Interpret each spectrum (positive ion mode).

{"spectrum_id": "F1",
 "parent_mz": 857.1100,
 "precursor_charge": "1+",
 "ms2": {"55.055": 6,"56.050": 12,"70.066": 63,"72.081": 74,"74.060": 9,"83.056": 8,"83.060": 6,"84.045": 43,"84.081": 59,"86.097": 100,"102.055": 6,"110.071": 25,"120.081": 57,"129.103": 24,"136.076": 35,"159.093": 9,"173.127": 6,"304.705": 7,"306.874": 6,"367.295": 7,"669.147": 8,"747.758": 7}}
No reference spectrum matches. No confident formula. By mass alone: 136.076 C8H10NO+, 129.103 C6H13N2O+, 120.081 C8H10N+, 110.071 C5H8N3+, 102.055 C4H8NO2+, 86.097 C5H12N+, 84.081 C5H10N+, 84.045 C4H6NO+, 83.060 C4H7N2+, 74.060 C3H8NO+, 72.081 C4H10N+, 70.066 C4H8N+, 56.050 C3H6N+, 55.055 C4H7+. RT 6.0 min.

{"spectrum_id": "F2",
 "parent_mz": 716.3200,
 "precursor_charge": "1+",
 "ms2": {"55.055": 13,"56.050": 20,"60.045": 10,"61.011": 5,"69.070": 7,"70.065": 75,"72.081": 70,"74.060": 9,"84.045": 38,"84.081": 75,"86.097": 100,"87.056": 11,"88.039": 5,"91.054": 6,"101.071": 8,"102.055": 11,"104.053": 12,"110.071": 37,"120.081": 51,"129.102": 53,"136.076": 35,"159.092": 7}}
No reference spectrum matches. Candidate ion formulas, none certain: C27H50N5O17+ 0.37. By mass alone: 159.092 C10H11N2+, 136.076 C8H10NO+, 120.081 C8H10N+, 110.071 C5H8N3+, 102.055 C4H8NO2+, 101.071 C4H9N2O+, 91.054 C7H7+, 88.039 C3H6NO2+, 87.056 C3H7N2O+, 86.097 C5H12N+, 84.081 C5H10N+, 84.045 C4H6NO+, 74.060 C3H8NO+, 72.081 C4H10N+, 70.065 C4H8N+, 69.070 C5H9+, 60.045 C2H6NO+, 56.050 C3H6N+, 55.055 C4H7+. RT 4.5 min.

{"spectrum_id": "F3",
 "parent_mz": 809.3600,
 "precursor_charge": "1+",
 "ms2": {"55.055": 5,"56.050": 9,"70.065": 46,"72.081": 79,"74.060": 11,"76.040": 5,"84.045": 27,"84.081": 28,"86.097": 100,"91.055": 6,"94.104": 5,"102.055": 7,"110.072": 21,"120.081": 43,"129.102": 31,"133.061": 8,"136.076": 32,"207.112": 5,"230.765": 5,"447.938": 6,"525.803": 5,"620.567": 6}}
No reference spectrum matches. No confident formula. By mass alone: 136.076 C8H10NO+, 129.102 C6H13N2O+, 120.081 C8H10N+, 102.055 C4H8NO2+, 91.055 C7H7+, 86.097 C5H12N+, 84.081 C5H10N+, 84.045 C4H6NO+, 76.040 C2H6NO2+, 74.060 C3H8NO+, 72.081 C4H10N+, 70.065 C4H8N+, 56.050 C3H6N+. RT 6.1 min.

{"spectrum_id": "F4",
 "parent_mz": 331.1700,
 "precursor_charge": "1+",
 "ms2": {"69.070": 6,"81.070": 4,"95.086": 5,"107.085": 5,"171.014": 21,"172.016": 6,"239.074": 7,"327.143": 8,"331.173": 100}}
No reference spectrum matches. No confident formula. By mass alone: 107.085 C8H11+, 95.086 C7H11+, 81.070 C6H9+, 69.070 C5H9+. RT 7.4 min.

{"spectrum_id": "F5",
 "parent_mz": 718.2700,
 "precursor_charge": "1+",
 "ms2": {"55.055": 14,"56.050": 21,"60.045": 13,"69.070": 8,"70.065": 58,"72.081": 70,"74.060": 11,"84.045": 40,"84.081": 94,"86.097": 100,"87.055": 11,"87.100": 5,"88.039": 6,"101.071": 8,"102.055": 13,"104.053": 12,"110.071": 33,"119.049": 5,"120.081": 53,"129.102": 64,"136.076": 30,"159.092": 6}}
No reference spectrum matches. No confident formula. By mass alone: 159.092 C10H11N2+, 120.081 C8H10N+, 110.071 C5H8N3+, 102.055 C4H8NO2+, 101.071 C4H9N2O+, 88.039 C3H6NO2+, 87.055 C3H7N2O+, 86.097 C5H12N+, 84.081 C5H10N+, 84.045 C4H6NO+, 74.060 C3H8NO+, 72.081 C4H10N+, 70.065 C4H8N+, 69.070 C5H9+, 60.045 C2H6NO+, 56.050 C3H6N+, 55.055 C4H7+. RT 4.4 min.

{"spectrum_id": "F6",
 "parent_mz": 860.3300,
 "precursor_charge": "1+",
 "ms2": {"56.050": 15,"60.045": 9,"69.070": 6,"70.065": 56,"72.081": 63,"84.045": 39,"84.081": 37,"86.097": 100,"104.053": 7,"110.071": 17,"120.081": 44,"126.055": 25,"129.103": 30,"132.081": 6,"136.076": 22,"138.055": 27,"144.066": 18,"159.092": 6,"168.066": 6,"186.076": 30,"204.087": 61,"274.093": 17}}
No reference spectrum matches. No confident formula. By mass alone: 168.066 C8H10NO3+, 144.066 C6H10NO3+, 138.055 C7H8NO2+, 136.076 C8H10NO+, 132.081 C9H10N+, 129.103 C6H13N2O+, 126.055 C6H8NO2+, 120.081 C8H10N+, 110.071 C5H8N3+, 86.097 C5H12N+, 84.081 C5H10N+, 84.045 C4H6NO+, 72.081 C4H10N+, 70.065 C4H8N+, 69.070 C5H9+, 60.045 C2H6NO+, 56.050 C3H6N+. RT 5.6 min.

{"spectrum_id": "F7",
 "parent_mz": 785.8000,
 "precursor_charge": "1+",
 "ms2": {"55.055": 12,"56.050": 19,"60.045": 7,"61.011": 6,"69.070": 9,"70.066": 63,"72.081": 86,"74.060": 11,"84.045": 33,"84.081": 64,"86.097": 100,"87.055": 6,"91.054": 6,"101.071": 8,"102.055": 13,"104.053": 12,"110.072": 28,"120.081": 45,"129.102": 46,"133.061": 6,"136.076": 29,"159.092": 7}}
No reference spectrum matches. No confident formula. By mass alone: 159.092 C10H11N2+, 136.076 C8H10NO+, 129.102 C6H13N2O+, 120.081 C8H10N+, 102.055 C4H8NO2+, 101.071 C4H9N2O+, 91.054 C7H7+, 87.055 C3H7N2O+, 86.097 C5H12N+, 84.081 C5H10N+, 84.045 C4H6NO+, 74.060 C3H8NO+, 72.081 C4H10N+, 70.066 C4H8N+, 69.070 C5H9+, 60.045 C2H6NO+, 56.050 C3H6N+, 55.055 C4H7+. RT 5.0 min.

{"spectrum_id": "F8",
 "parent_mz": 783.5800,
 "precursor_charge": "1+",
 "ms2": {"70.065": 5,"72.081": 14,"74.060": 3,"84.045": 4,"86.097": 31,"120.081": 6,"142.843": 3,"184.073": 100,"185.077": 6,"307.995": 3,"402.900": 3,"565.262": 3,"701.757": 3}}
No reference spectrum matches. No confident formula. By mass alone: 120.081 C8H10N+, 86.097 C5H12N+, 72.081 C4H10N+, 70.065 C4H8N+. RT 6.6 min.

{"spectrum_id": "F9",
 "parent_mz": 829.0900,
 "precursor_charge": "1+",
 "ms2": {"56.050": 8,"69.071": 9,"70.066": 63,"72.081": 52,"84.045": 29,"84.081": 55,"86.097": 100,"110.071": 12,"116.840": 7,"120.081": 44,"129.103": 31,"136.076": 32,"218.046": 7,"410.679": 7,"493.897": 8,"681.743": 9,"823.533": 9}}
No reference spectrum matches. No confident formula. By mass alone: 129.103 C6H13N2O+, 120.081 C8H10N+, 110.071 C5H8N3+, 86.097 C5H12N+, 84.081 C5H10N+, 84.045 C4H6NO+, 72.081 C4H10N+, 70.066 C4H8N+, 69.071 C5H9+, 56.050 C3H6N+. RT 6.3 min.

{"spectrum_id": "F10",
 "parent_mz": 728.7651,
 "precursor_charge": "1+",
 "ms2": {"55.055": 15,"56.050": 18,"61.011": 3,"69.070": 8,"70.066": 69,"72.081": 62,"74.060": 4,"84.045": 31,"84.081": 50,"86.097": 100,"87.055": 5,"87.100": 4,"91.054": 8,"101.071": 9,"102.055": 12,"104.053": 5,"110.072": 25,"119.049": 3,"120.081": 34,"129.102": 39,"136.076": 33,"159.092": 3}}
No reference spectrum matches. Candidate ion formulas, none certain: C50H98NO+ 0.74. Under C50H98NO+: fragments: 91.054 C7H7+, 69.070 C5H9+, 55.055 C4H7+. RT 5.0 min.

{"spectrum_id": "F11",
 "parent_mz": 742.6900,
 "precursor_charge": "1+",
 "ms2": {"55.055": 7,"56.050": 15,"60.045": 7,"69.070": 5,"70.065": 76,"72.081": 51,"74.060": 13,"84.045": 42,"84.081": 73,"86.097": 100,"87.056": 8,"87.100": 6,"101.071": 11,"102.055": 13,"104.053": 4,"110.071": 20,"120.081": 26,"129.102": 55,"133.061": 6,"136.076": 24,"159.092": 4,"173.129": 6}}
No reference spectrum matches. Candidate ion formulas, none certain: C45H92NO6+ 0.40; C52H88NO+ 0.08. By mass alone: 136.076 C8H10NO+, 120.081 C8H10N+, 110.071 C5H8N3+, 102.055 C4H8NO2+, 101.071 C4H9N2O+, 87.056 C3H7N2O+, 86.097 C5H12N+, 84.081 C5H10N+, 84.045 C4H6NO+, 74.060 C3H8NO+, 72.081 C4H10N+, 70.065 C4H8N+, 69.070 C5H9+, 60.045 C2H6NO+, 56.050 C3H6N+, 55.055 C4H7+. RT 4.1 min.

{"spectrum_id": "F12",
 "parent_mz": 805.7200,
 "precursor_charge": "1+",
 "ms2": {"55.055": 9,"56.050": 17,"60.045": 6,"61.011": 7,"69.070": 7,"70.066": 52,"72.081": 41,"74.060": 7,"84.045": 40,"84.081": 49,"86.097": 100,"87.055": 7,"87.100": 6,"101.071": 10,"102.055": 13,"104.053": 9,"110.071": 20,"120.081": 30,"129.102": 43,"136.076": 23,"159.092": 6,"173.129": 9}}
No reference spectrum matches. No confident formula. By mass alone: 159.092 C10H11N2+, 136.076 C8H10NO+, 129.102 C6H13N2O+, 120.081 C8H10N+, 110.071 C5H8N3+, 102.055 C4H8NO2+, 101.071 C4H9N2O+, 87.055 C3H7N2O+, 86.097 C5H12N+, 84.081 C5H10N+, 84.045 C4H6NO+, 74.060 C3H8NO+, 72.081 C4H10N+, 70.066 C4H8N+, 69.070 C5H9+, 60.045 C2H6NO+, 56.050 C3H6N+, 55.055 C4H7+. RT 4.6 min.

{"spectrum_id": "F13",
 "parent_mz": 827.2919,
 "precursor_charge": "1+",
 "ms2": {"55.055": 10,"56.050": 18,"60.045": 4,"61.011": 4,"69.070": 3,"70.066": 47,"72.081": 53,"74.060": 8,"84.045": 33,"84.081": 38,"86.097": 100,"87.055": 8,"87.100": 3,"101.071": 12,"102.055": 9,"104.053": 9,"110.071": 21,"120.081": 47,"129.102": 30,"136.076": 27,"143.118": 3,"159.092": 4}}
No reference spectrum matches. No confident formula. By mass alone: 136.076 C8H10NO+, 129.102 C6H13N2O+, 120.081 C8H10N+, 110.071 C5H8N3+, 102.055 C4H8NO2+, 101.071 C4H9N2O+, 87.055 C3H7N2O+, 86.097 C5H12N+, 84.081 C5H10N+, 84.045 C4H6NO+, 74.060 C3H8NO+, 72.081 C4H10N+, 70.066 C4H8N+, 56.050 C3H6N+, 55.055 C4H7+. RT 5.5 min.

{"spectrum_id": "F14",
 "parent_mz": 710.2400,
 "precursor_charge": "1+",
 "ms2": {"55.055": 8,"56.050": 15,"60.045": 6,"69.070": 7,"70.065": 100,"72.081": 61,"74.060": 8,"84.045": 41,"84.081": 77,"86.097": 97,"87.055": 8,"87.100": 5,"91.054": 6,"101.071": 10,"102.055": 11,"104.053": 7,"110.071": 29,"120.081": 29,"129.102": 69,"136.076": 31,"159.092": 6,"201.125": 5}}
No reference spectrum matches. No confident formula. By mass alone: 159.092 C10H11N2+, 136.076 C8H10NO+, 120.081 C8H10N+, 110.071 C5H8N3+, 102.055 C4H8NO2+, 101.071 C4H9N2O+, 91.054 C7H7+, 87.055 C3H7N2O+, 86.097 C5H12N+, 84.081 C5H10N+, 84.045 C4H6NO+, 74.060 C3H8NO+, 72.081 C4H10N+, 70.065 C4H8N+, 69.070 C5H9+, 60.045 C2H6NO+, 56.050 C3H6N+, 55.055 C4H7+. RT 4.1 min.

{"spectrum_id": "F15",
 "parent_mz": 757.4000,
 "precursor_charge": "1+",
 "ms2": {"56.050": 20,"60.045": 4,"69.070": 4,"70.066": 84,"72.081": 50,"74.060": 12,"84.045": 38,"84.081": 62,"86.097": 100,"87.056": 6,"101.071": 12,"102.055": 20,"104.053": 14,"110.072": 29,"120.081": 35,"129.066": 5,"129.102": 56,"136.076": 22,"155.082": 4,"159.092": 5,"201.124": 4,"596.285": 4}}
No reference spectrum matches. No confident formula. By mass alone: 159.092 C10H11N2+, 136.076 C8H10NO+, 129.102 C6H13N2O+, 129.066 C5H9N2O2+, 120.081 C8H10N+, 102.055 C4H8NO2+, 101.071 C4H9N2O+, 87.056 C3H7N2O+, 86.097 C5H12N+, 84.081 C5H10N+, 84.045 C4H6NO+, 74.060 C3H8NO+, 72.081 C4H10N+, 70.066 C4H8N+, 56.050 C3H6N+. RT 3.8 min.

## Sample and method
Sample origin: Mus musculus
MS platform: Q Exactive
Sample: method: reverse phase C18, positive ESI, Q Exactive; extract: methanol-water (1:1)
Dataset: ABX 3D Mouse Plates 1-16
